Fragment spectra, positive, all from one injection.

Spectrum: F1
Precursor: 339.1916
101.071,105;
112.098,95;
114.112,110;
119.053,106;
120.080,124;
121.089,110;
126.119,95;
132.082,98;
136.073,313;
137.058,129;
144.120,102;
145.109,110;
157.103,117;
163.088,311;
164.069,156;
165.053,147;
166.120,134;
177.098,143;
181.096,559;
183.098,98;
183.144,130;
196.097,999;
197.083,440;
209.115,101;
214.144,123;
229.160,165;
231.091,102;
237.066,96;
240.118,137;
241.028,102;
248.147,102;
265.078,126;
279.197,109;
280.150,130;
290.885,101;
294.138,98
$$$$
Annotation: Low-mass fragments fit 120.080 C8H10N+, 101.071 C4H9N2O+. tR 222 s.

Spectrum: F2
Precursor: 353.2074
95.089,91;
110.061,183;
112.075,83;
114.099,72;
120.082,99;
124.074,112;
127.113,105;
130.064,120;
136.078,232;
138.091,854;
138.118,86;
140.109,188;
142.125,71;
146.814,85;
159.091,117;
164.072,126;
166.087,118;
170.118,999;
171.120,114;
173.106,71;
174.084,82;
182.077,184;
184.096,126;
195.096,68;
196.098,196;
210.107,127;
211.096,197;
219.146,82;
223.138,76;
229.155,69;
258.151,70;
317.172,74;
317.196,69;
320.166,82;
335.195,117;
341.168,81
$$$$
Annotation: Tentative composition C18H29N2O5+. A better scan would help confirm this. tR 273 s.
Annotated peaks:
- 335.195: C18H27N2O4+ (loss of H2O)
- 229.155: C11H21N2O3+
- 211.096: C11H15O4+
- 184.096: C9H14NO3+
- 170.118: C9H16NO2+
- 159.091: C10H11N2+
- 138.091: C8H12NO+
- 130.064: C9H8N+
- 112.075: C6H10NO+

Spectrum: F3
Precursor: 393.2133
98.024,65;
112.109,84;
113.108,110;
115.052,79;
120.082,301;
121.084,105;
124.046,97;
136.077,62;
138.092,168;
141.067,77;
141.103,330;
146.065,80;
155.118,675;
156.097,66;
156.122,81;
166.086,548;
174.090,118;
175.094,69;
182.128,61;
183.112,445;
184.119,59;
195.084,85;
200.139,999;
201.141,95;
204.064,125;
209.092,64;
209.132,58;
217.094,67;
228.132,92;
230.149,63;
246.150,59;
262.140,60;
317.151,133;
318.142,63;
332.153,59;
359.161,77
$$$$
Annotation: Likely formula C19H28N4O5 ([M+H]+, ion C19H29N4O5+). tR 240 s.
Annotated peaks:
- 317.151: C17H21N2O4+ (loss of C2H8N2O)
- 262.140: C10H20N3O5+
- 246.150: C15H20NO2+
- 230.149: C10H20N3O3+
- 217.094: C7H13N4O4+
- 209.132: C16H17+
- 209.092: C10H13N2O3+
- 204.064: C9H8N4O2+•
- 200.139: C9H18N3O2+
- 183.112: C9H15N2O2+
- 182.128: C9H16N3O+
- 174.090: C9H10N4+•
- 166.086: C9H12NO2+
- 155.118: C8H15N2O+
- 141.067: C6H9N2O2+
- 138.092: C8H12NO+
- 98.024: C4H4NO2+

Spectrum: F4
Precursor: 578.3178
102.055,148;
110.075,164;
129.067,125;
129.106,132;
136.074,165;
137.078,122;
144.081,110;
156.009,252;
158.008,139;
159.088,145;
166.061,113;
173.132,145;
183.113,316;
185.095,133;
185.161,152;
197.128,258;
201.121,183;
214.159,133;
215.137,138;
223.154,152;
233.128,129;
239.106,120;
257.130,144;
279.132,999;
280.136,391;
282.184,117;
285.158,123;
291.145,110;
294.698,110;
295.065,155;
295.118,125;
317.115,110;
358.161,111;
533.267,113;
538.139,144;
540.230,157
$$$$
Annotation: Low-mass fragments fit 173.132 C13H17+, 144.081 C10H10N+, 102.055 C4H8NO2+. tR 224 s.

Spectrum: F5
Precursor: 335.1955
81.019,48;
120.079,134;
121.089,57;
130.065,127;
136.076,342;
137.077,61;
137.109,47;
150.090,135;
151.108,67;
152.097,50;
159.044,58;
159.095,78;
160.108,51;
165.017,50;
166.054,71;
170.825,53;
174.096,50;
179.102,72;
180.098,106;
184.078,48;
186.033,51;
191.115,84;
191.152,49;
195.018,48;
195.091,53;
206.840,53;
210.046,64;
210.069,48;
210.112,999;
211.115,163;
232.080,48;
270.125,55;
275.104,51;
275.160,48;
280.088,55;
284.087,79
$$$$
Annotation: Tentative composition C18H27N2O4+. tR 285 s.
Annotated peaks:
- 210.112: C11H16NO3+
- 179.102: C6H15N2O4+
- 159.044: C10H7O2+
- 151.108: C5H15N2O3+
- 150.090: C9H12NO+
- 136.076: C8H10NO+
- 130.065: C9H8N+
- 81.019: CH5O4+

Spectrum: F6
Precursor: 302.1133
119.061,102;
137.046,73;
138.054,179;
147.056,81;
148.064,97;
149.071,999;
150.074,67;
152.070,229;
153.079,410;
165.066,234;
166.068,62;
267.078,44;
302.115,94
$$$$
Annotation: [M+H]+ of C15H15N3O4; best candidate, uncertain: Cc1ncc(CO)c(C=NNc2ccc(C(=O)O)cc2)c1O. tR 223 s.
Annotated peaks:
- 302.115: precursor
- 165.066: C8H9N2O2+
- 153.079: C8H11NO2+•
- 152.070: C8H10NO2+
- 149.071: C8H9N2O+
- 147.056: C8H7N2O+
- 119.061: C7H7N2+
Structure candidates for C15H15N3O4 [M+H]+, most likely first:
- Cc1ncc(CO)c(C=NNc2ccc(C(=O)O)cc2)c1O 0.51
- Cc1ncc(CO)c(C=NN=Cc2ccc(O)c(O)c2)c1O 0.08
- not listed 0.41

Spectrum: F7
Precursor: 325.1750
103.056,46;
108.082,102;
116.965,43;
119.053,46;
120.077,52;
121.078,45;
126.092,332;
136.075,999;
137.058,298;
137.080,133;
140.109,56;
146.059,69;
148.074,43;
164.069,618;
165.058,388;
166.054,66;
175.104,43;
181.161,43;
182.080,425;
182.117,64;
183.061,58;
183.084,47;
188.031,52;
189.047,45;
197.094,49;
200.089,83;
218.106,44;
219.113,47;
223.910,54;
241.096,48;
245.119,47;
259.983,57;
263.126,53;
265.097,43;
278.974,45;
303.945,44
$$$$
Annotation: Tentative composition C16H25N2O5+. This spectrum alone may not be enough to confirm it. tR 230 s.
Annotated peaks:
- 245.119: C15H17O3+ (loss of CH8N2O2)
- 219.113: C12H15N2O2+
- 182.117: C10H16NO2+
- 182.080: C9H12NO3+
- 165.058: C12H7N+•
- 136.075: C8H10NO+
- 126.092: C7H12NO+
- 108.082: C7H10N+

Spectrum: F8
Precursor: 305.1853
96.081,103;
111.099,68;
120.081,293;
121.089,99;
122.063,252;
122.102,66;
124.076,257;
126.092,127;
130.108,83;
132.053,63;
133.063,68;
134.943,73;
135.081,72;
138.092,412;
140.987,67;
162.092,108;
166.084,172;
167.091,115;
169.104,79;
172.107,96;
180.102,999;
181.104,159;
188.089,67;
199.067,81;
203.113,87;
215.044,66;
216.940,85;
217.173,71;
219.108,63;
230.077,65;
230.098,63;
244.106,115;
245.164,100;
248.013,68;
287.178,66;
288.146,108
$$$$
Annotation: Likely formula C17H24N2O3 ([M+H]+, ion C17H25N2O3+). tR 275 s.
Annotated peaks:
- 180.102: C10H14NO2+
- 162.092: C10H12NO+
- 138.092: C8H12NO+
- 135.081: C9H11O+
- 126.092: C7H12NO+
- 124.076: C7H10NO+
- 120.081: C8H10N+
- 96.081: C6H10N+

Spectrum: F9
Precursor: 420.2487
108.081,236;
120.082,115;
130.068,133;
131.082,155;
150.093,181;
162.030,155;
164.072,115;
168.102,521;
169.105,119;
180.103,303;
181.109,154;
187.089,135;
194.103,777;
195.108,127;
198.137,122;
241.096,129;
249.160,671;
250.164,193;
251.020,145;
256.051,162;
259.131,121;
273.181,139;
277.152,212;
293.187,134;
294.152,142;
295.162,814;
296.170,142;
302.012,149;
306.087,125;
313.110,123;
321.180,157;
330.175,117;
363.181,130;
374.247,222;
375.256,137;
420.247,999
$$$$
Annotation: Tentative composition C22H34N3O5+. A better scan would help confirm this. tR 281 s.
Annotated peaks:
- 420.247: precursor
- 321.180: C17H25N2O4+ (loss of C5H9NO)
- 293.187: C16H25N2O3+
- 273.181: C13H25N2O4+
- 259.131: C14H17N3O2+•
- 249.160: C14H21N2O2+
- 194.103: C7H16NO5+
- 180.103: C10H14NO2+
- 168.102: C9H14NO2+
- 164.072: C9H10NO2+
- 162.030: C7H4N3O2+
- 131.082: C5H11N2O2+
- 108.081: C7H10N+

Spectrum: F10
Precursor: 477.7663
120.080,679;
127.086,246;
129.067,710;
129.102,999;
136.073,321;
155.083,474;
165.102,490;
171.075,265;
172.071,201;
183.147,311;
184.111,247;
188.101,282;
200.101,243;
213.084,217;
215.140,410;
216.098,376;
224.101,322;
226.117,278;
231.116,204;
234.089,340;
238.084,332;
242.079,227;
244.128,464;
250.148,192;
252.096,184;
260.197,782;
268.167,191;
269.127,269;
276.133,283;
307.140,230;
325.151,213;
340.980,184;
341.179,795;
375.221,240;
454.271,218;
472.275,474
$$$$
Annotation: Low-mass fragments fit 172.071 C6H10N3O3+, 129.102 C6H13N2O+. tR 227 s.

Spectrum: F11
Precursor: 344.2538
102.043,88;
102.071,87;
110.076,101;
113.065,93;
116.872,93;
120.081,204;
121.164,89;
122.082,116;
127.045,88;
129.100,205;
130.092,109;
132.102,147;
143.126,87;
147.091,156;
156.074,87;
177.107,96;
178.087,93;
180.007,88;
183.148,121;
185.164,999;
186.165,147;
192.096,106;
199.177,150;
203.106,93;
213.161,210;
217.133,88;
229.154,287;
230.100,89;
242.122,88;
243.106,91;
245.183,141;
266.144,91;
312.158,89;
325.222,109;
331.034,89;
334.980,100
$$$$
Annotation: Tentative composition C17H34N3O4+. A better scan would help confirm this. tR 224 s.
Annotated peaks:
- 229.154: C11H21N2O3+
- 185.164: C10H21N2O+
- 178.087: C10H12NO2+
- 147.091: C9H11N2+
- 132.102: C6H14NO2+
- 120.081: C8H10N+
Structure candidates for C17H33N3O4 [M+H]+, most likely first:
- Val-Ile-Ile, CCC(C)C(NC(=O)C(NC(=O)C(N)C(C)C)C(C)CC)C(=O)O 0.17
- Val-Leu-Ile, CCC(C)C(NC(=O)C(CC(C)C)NC(=O)C(N)C(C)C)C(=O)O 0.13
- Val-Ile-Leu, CCC(C)C(NC(=O)C(N)C(C)C)C(=O)NC(CC(C)C)C(=O)O 0.05
- not listed 0.65

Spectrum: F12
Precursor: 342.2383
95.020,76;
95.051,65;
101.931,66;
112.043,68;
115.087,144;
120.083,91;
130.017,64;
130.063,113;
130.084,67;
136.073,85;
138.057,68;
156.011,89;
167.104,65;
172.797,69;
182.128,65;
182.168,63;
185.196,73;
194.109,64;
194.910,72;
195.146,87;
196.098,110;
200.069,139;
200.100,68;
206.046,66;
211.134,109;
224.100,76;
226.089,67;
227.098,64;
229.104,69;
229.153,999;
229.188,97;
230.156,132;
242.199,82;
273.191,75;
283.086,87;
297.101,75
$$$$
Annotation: Ion formula C17H32N3O4+; adduct and structure open. A better scan would help confirm this. tR 219 s.

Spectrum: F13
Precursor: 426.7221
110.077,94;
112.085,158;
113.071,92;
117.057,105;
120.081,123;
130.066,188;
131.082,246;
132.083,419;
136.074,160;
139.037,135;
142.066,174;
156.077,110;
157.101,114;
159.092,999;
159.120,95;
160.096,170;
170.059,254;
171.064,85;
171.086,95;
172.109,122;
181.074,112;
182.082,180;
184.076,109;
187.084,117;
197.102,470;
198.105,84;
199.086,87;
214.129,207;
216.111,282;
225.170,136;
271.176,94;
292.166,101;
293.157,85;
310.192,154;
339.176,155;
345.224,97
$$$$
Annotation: Low-mass fragments fit 159.092 C10H11N2+, 157.101 C12H13+, 142.066 C10H8N+, 130.066 C9H8N+, 120.081 C8H10N+, 113.071 C5H9N2O+. tR 246 s.

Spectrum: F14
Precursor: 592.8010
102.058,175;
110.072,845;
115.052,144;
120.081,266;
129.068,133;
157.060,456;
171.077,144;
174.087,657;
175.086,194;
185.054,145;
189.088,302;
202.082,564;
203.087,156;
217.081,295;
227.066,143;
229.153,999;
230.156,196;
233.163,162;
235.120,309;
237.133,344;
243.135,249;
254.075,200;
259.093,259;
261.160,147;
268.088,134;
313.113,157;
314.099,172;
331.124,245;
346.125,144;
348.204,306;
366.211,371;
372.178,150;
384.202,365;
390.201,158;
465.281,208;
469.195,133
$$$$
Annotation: Low-mass fragments fit 157.060 C6H9N2O3+, 120.081 C8H10N+. tR 278 s.

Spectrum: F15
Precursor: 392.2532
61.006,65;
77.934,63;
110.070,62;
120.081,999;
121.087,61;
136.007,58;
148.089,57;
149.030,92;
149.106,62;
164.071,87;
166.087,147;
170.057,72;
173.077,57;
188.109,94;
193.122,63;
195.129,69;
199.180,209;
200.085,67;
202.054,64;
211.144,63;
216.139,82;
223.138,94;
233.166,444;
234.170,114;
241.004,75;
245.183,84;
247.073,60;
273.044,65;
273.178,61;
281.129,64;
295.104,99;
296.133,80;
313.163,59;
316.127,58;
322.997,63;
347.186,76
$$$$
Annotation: Likely formula C21H33N3O4 ([M+H]+, ion C21H34N3O4+). tR 283 s.
Annotated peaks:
- 233.166: C14H21N2O+
- 216.139: C14H18NO+
- 211.144: C11H19N2O2+
- 199.180: C11H23N2O+
- 193.122: C12H17O2+
- 166.087: C9H12NO2+
- 164.071: C9H10NO2+
- 149.106: C9H13N2+
- 120.081: C8H10N+
Structure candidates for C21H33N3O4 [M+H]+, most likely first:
- Phe-Leu-Leu, CC(C)CC(NC(=O)C(CC(C)C)NC(=O)C(N)Cc1ccccc1)C(=O)O 0.14
- Phe-Ile-Ile, CCC(C)C(NC(=O)C(NC(=O)C(N)Cc1ccccc1)C(C)CC)C(=O)O 0.14
- Phe-Leu-Ile, CCC(C)C(NC(=O)C(CC(C)C)NC(=O)C(N)Cc1ccccc1)C(=O)O 0.12
- Leu-Phe-Leu, CC(C)CC(N)C(=O)NC(Cc1ccccc1)C(=O)NC(CC(C)C)C(=O)O 0.07
- Ile-Phe-Leu, CCC(C)C(N)C(=O)NC(Cc1ccccc1)C(=O)NC(CC(C)C)C(=O)O 0.05
- not listed 0.48

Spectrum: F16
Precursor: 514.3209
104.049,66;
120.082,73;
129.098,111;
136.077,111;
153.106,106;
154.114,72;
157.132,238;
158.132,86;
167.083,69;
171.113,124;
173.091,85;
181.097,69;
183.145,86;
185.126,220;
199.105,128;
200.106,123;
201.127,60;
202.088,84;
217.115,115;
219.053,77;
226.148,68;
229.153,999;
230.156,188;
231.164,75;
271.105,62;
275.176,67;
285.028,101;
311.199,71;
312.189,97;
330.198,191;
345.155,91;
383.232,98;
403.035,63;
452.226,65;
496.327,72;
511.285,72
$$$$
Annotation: Low-mass fragments fit 173.091 C7H13N2O3+, 104.049 C7H6N+. tR 221 s.

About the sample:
Sample origin: Homo sapiens
Mass spectrometer: maXis
Study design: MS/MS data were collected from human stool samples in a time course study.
Method: maXis instrument, MS/MS
Material: stool
Dataset: Human Stool Study from Human Stool
Repository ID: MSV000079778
